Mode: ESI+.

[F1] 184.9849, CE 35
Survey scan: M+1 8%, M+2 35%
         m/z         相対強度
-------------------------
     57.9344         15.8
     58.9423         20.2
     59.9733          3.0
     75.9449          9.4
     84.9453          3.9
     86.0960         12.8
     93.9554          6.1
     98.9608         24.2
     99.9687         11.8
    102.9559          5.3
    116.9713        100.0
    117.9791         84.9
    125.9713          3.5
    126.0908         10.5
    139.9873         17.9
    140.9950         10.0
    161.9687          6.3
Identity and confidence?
Reads as inorganic or metal-containing ion. Confidence 0.80. Eluted at 7.5 min.

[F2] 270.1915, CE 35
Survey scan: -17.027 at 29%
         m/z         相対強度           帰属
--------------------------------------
     62.9239         16.3
     68.0966         14.7
     69.0088         16.4    C2HN2O+
     72.0803         44.3    C4H10N+
     86.0597         25.7    C4H8NO+
     91.0654         14.7
    100.0752         23.6   C5H10NO+
    104.0109         15.8     C4N4+•
    129.1016         28.1  C6H13N2O+
    211.1433         71.1 C11H19N2O2+ (CH5N3 lost)
    270.1915        100.0 C12H24N5O2+ precursor
Which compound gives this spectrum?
Likely formula C12H23N5O2 ([M+H]+, ion C12H24N5O2+). A better scan would help confirm this. Confidence 0.93. Eluted at 7.5 min.
Structure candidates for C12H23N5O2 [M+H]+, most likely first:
  CC(=O)N1CCCC1C(=O)NCCCCNC(=N)N (in silico), p=0.13
  other, p=0.87

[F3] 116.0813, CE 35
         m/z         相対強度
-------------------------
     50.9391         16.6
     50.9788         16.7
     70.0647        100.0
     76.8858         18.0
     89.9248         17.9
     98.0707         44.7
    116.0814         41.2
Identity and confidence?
Likely formula C4H9N3O ([M+H]+, ion C4H10N3O+). The spectrum may be mixed. Eluted at 7.5 min.

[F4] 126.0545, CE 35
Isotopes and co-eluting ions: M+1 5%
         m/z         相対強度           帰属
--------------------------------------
     53.0382         11.2 C4H5+ (C2H3NO2 lost)
     54.0335          4.1 C3H4N+ (C3H4O2 lost)
     55.0176          3.2 C3H3O+ (C3H5NO lost)
     55.0539          5.4 C4H7+ (C2HNO2 lost)
     56.0491          6.6 C3H6N+ (C3H2O2 lost)
     56.9644          8.9
     63.9333          2.0
     68.1019          1.9
     70.0648          3.3 C4H8N+ (C2O2 lost)
     71.0124          6.7 C3H3O2+ (C3H5N lost)
     80.0490          6.7 C5H6N+ (CH2O2 lost)
     81.0330          6.9 C5H5O+ (CH3NO lost)
     84.9592         11.3
     98.0595          2.3 C5H8NO+ (CO lost)
    108.0438          7.4 C6H6NO+ (H2O lost)
    109.0280          2.6 C6H5O2+ (NH3 lost)
    126.0543        100.0 C6H8NO2+ precursor
Identity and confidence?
Likely formula C6H7NO2 ([M+H]+, ion C6H8NO2+). Confidence 0.79. Eluted at 7.5 min.
Structure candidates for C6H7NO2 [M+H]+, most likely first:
  7-methyl-4H-1,4-oxazepin-5-one, CC1=CC(=O)NC=CO1, p=0.09
  2-methyl-4H-1,4-oxazepin-5-one, CC1=CNC(=O)C=CO1, p=0.06
  Cc1occc(=O)c1N (in silico), p=0.04
  2-methyl-1,4-oxazepin-6-ol, CC1=CN=CC(O)=CO1, p=0.03
  Cc1c(N)occc1=O (in silico), p=0.03
  other, p=0.75

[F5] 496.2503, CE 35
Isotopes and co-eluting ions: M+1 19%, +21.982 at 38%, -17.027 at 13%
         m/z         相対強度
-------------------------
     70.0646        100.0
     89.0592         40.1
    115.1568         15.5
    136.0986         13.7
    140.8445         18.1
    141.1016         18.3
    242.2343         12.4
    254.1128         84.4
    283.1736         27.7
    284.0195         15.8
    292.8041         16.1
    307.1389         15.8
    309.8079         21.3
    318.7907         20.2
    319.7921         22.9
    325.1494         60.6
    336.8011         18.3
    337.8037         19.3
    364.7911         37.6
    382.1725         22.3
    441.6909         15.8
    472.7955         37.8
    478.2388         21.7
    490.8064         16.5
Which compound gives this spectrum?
Losses from the precursor: H2O to 478.2388. Eluted at 7.5 min.

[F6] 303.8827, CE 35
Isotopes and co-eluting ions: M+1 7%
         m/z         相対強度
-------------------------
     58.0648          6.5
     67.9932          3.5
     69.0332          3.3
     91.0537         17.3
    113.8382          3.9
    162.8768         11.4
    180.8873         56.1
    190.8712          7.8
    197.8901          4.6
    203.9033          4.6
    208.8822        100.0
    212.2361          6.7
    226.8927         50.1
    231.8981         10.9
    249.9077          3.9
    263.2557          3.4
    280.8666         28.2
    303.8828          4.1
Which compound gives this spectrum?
Reads as inorganic or metal-containing ion. Confidence 0.80. Eluted at 7.5 min.

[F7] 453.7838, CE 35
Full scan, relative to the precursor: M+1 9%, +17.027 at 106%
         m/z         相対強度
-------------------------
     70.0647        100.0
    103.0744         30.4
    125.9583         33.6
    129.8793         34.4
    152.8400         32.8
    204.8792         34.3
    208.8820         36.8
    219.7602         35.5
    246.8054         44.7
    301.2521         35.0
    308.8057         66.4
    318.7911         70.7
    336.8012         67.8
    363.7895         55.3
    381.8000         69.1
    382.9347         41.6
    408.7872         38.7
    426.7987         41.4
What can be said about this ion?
Reads as inorganic or metal-containing ion. Confidence 0.65. Eluted at 7.5 min.

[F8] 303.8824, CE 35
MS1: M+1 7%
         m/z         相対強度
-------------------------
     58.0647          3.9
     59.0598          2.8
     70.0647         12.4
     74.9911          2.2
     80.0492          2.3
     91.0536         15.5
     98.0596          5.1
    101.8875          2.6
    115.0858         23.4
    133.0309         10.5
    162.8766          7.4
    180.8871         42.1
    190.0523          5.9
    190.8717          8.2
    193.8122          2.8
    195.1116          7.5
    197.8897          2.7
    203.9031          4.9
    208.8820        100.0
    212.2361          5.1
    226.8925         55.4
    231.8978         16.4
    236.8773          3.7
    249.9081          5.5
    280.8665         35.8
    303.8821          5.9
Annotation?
Reads as inorganic or metal-containing ion. Confidence 0.80. Eluted at 7.5 min.

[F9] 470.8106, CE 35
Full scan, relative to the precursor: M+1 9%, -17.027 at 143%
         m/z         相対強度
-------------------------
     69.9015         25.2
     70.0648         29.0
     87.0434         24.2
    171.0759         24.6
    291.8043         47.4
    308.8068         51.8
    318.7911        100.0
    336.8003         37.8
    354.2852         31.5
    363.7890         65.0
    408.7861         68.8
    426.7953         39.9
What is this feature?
Reads as inorganic or metal-containing ion. Confidence 0.80. Eluted at 7.5 min.

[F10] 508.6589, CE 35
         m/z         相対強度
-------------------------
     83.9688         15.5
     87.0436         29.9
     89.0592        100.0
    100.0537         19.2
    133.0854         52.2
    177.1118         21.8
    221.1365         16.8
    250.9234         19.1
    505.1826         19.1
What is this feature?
No confident match or formula. The spectrum may be mixed. Eluted at 7.5 min.

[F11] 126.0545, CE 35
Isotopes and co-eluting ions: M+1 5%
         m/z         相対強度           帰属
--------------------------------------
     53.0382          8.5 C4H5+ (C2H3NO2 lost)
     54.0335          5.2 C3H4N+ (C3H4O2 lost)
     56.0491          7.4 C3H6N+ (C3H2O2 lost)
     56.9644          4.4
     57.0332          2.2 C3H5O+ (C3H3NO lost)
     58.0646          1.7
     68.9814          1.6
     70.0647          4.5 C4H8N+ (C2O2 lost)
     71.0123          7.2 C3H3O2+ (C3H5N lost)
     73.0639          1.7
     80.0490          7.8 C5H6N+ (CH2O2 lost)
     81.0330          7.9 C5H5O+ (CH3NO lost)
     84.9592         10.0
     98.0595          3.7 C5H8NO+ (CO lost)
    102.9697          2.8
    108.0437          3.8 C6H6NO+ (H2O lost)
    109.0278          3.7 C6H5O2+ (NH3 lost)
    109.0637          1.6
    119.0881          1.7
    126.0543        100.0 C6H8NO2+ precursor
Which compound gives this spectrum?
Likely formula C6H7NO2 ([M+H]+, ion C6H8NO2+). Confidence 0.78. Eluted at 7.5 min.
Structure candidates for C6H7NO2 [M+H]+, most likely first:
  7-methyl-4H-1,4-oxazepin-5-one, CC1=CC(=O)NC=CO1, p=0.09
  2-methyl-4H-1,4-oxazepin-5-one, CC1=CNC(=O)C=CO1, p=0.06
  Cc1occc(=O)c1N (in silico), p=0.04
  2-methyl-1,4-oxazepin-6-ol, CC1=CN=CC(O)=CO1, p=0.03
  Cc1c(N)occc1=O (in silico), p=0.03
  other, p=0.75

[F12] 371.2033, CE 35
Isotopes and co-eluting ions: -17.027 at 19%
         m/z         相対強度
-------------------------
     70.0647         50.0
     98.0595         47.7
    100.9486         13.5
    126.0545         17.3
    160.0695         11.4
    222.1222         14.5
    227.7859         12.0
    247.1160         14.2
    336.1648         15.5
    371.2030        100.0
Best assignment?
Losses from the precursor: H2O + NH3 to 336.1648. Eluted at 7.5 min.

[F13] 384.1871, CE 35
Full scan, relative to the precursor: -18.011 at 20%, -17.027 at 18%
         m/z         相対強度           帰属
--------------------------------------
     70.0647         62.4     C4H8N+
     98.0595         40.3    C5H8NO+
    115.0859        100.0  C5H11N2O+
    117.0903         61.3   C6H13O2+
    162.1593         39.6  C7H20N3O+
    195.0759         74.0 C9H11N2O3+
    252.0966         42.3 C11H14N3O4+
    272.2983         37.4
    367.2685         41.7
Identity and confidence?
Likely formula C16H25N5O6 ([M+H]+, ion C16H26N5O6+). A better scan would help confirm this. Confidence 0.73. Eluted at 7.5 min.
Structure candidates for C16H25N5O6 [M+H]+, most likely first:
  CC(NC(=O)C1CCCN1C(=O)CNC(=O)C1CC(O)CN1C=O)C(N)=O (in silico), p=0.14
  other, p=0.86

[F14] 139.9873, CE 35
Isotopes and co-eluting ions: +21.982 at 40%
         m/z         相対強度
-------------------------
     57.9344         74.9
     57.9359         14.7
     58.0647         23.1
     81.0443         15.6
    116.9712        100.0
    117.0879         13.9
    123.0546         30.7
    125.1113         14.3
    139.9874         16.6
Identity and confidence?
Reads as inorganic or metal-containing ion. A better scan would help confirm this. Confidence 0.78. Eluted at 7.5 min.

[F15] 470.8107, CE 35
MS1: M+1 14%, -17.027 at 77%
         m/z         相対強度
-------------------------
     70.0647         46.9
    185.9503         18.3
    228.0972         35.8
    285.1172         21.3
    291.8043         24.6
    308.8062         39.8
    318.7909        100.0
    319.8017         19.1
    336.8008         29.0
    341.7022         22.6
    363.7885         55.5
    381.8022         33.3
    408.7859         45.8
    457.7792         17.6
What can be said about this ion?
Reads as inorganic or metal-containing ion. Confidence 0.80. Eluted at 7.5 min.

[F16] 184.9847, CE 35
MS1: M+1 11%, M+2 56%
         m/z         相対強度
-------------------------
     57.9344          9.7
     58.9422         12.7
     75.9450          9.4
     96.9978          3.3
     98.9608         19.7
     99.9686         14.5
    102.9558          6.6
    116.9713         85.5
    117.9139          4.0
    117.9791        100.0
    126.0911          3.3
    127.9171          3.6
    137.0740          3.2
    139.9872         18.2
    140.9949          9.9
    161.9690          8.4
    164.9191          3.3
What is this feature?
Reads as inorganic or metal-containing ion. Confidence 0.80. Eluted at 7.5 min.

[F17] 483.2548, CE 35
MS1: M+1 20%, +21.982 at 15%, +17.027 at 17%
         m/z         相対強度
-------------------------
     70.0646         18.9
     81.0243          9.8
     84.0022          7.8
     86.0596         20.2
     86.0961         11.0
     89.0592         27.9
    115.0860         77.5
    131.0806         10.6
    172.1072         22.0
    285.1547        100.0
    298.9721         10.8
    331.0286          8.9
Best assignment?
Not annotated. Eluted at 7.5 min.

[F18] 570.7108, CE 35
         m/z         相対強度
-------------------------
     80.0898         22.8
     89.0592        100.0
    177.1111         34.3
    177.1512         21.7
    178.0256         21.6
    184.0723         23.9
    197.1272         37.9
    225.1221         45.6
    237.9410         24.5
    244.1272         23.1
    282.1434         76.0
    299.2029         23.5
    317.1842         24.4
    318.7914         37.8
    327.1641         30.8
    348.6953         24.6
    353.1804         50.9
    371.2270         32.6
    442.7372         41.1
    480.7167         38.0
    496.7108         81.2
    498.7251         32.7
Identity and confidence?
Reads as inorganic or metal-containing ion. A better scan would help confirm this. Confidence 0.78. The spectrum may be mixed. Eluted at 7.5 min.

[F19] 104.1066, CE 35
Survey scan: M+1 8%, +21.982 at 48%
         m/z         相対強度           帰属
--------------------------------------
     58.0648         15.4 C3H8N+ (C2H6O lost)
     59.0726          4.3
     60.0804         59.7 C3H10N+ (C2H4O lost)
     64.9801          3.6
     93.0416          4.3
    104.1064        100.0 C5H14NO+ precursor
What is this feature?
Tentatively Choline, C[N+](C)(C)CCO (C5H14NO, [M]+). Class: Organonitrogen compounds. Confidence 0.58. Eluted at 7.5 min.
Structure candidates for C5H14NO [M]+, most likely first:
  Choline, C[N+](C)(C)CCO, p=0.58
  other, p=0.42

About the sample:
Sample origin: Homo sapiens
Instrument: Obitrap ID-X Tribrid
Run details: time: 2-10 days (fresh, pre-placement); clinical group: deceased body donor; decomposition stage: Fresh; material: tibial bone; method: HILIC, positive ESI, metabolomics
Data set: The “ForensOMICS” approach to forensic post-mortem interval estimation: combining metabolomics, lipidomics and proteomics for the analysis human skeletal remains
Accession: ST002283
